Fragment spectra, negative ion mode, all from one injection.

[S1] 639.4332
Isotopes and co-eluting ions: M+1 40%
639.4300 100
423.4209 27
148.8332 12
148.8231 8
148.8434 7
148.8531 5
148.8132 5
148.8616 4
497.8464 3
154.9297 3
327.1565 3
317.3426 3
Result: Ion formula probably C32H63O12-. Retention time: 11.2 min. Energy setting: 30.

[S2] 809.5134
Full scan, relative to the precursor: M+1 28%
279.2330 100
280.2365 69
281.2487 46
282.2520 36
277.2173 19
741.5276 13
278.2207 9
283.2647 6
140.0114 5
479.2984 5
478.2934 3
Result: Ion formula probably C42H79ClO10P-. Retention time: 11.1 min. Energy setting: 30.
Peak formulas, by exact mass: 277.2173 C18H29O2- | 279.2330 C18H31O2- | 281.2487 C18H33O2- | 283.2647 C18H35O2-

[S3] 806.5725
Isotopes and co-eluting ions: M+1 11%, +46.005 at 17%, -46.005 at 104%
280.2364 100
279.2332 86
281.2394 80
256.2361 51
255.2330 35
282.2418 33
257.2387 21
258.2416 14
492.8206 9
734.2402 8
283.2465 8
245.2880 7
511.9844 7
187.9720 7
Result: Ion formula probably C46H81NO8P-. Likely class: Glycerophospholipids. This ion alone may not settle the call. Retention time: 11.2 min. Energy setting: 30.
Peak formulas, by exact mass: 255.2330 C16H31O2- | 279.2332 C18H31O2-

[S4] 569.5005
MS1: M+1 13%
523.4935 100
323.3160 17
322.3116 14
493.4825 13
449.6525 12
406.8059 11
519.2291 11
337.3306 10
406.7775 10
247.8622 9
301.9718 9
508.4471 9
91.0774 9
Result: The ion is C34H66NO5-. Likely class: Sphingolipids. The selected precursor is its M+1 isotope peak. Retention time: 11.2 min. Energy setting: 30.

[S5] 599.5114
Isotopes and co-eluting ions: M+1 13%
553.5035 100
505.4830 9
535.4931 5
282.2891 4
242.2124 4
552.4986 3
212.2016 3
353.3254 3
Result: The ion is C35H68NO6-. The selected precursor is its M+1 isotope peak. Retention time: 11.2 min. Energy setting: 30.

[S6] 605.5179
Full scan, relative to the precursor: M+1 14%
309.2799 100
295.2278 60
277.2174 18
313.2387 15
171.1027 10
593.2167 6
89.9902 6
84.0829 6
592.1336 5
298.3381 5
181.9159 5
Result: Ion formula probably C38H69O5-. Retention time: 11.1 min. Energy setting: 30.
Peak formulas, by exact mass: 171.1027 C9H15O3- | 277.2174 C18H29O2- | 295.2278 C18H31O3- | 309.2799 C20H37O2- | 313.2387 C18H33O4-

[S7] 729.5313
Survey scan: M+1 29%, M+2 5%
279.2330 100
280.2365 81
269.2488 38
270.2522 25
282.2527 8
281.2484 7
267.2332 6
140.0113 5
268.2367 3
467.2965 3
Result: Ion formula probably C40H75NO8P-. Retention time: 11.2 min. Energy setting: 30.

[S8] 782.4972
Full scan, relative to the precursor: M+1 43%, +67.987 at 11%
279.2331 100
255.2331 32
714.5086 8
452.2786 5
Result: Probably PE 34:2, C39H74NO8P, as [M-H+HCOONa]-. This ion alone may not settle the call. Retention time: 11.0 min. Energy setting: 30.
Peak formulas, by exact mass: 255.2331 C16H31O2- | 279.2331 C18H31O2-

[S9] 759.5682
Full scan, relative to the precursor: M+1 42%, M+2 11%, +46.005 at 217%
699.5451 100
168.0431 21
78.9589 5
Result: Probably SM 35:2;O2, C40H79N2O6P, as [M+HCOO]-. Retention time: 11.1 min. Energy setting: 30.
Peak formulas, by exact mass: 78.9589 O3P- | 168.0431 C4H11NO4P- | 699.5451 C39H76N2O6P-

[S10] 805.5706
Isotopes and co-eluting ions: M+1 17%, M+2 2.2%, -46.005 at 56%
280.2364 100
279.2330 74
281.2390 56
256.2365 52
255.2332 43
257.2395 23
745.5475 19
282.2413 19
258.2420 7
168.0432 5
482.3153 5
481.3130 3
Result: Ion formula probably C42H82N2O10P-. This ion alone may not settle the call. Retention time: 11.1 min. Energy setting: 30.
Peak formulas, by exact mass: 168.0432 C4H11NO4P- | 255.2332 C16H31O2- | 279.2330 C18H31O2- | 482.3153 C26H44NO7- | 745.5475 C40H78N2O8P-

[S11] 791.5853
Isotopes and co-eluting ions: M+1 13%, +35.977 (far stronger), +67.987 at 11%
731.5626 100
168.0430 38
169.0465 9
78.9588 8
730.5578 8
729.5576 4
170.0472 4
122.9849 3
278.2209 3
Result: A weak lead: SM 36:2;O3, C41H81N2O7P, [M+HCOO]-. The selected precursor is its M+2 isotope peak. Retention time: 11.0 min. Energy setting: 30.

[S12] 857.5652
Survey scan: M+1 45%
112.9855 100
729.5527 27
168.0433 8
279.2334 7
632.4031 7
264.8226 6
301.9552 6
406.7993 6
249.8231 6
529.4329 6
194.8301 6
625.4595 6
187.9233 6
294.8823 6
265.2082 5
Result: Ion formula probably C43H83N2NaO11P-. This ion alone may not settle the call. Retention time: 11.0 min. Energy setting: 30.
Peak formulas, by exact mass: 112.9855 C2H2NaO4- | 279.2334 C18H31O2- | 529.4329 C31H58N2NaO3-

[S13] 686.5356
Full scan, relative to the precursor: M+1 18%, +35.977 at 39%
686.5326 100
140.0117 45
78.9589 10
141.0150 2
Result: Probably PE-Cer 36:2;O2, C38H75N2O6P, as [M-H]-. The selected precursor is its M+1 isotope peak. Retention time: 11.2 min. Energy setting: 30.

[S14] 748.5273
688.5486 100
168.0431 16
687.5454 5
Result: Ion formula probably C43H75NO7P-. This scan alone may not settle the call. The spectrum may be mixed. Retention time: 11.0 min. Energy setting: 30.

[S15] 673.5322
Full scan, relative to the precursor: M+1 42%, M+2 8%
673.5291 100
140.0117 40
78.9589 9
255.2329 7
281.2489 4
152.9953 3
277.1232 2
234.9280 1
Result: A weak lead: PE-Cer 35:1;O2, C37H75N2O6P, [M-H]-. Retention time: 11.2 min. Energy setting: 30.
Peak formulas, by exact mass: 78.9589 O3P- | 140.0117 C2H7NO4P- | 255.2329 C16H31O2- | 281.2489 C18H33O2- | 673.5291 C37H74N2O6P- precursor

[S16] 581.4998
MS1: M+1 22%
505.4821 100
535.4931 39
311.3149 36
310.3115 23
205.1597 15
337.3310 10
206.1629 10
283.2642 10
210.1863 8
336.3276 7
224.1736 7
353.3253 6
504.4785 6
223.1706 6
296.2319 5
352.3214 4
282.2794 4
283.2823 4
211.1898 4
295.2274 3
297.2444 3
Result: Ion formula probably C35H66NO5-. The selected precursor is its M+1 isotope peak. Retention time: 11.1 min. Energy setting: 30.

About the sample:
Organism or sample type: Helicoverpa armigera
Acquired on: Thermo Fusion Tribrid Orbitrap
Time: late response (48 h)
Medium: artificial diet
Material: whole larvae
Method: negative mode
Treatment: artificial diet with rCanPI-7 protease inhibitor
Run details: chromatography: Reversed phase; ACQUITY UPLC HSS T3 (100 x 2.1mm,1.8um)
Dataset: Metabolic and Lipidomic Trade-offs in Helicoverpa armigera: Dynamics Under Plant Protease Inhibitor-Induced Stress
